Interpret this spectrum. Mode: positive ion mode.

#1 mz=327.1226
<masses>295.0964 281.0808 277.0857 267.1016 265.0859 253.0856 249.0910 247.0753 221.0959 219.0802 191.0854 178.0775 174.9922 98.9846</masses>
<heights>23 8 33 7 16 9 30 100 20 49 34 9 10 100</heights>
<annotation>"C18H15O4+ (loss of CH4O)" "C17H13O4+ (loss of C2H6O)" "C18H13O3+ (loss of CH6O2)" "C17H15O3+ (loss of C2H4O2)" "C17H13O3+ (loss of C2H6O2)" "C16H13O3+ (loss of C3H6O2)" "C17H13O2+ (loss of C2H6O3)" "C17H11O2+ (loss of C2H8O3)" "C16H13O+ (loss of C3H6O4)" "C16H11O+ (loss of C3H8O4)" "C15H11+ (loss of C4H8O5)" "" "" ""</annotation>
Best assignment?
Ion C19H19O5+, likely [M+H]+ of C19H18O5; structure open. Confidence 0.84. Energy setting: 27.5.
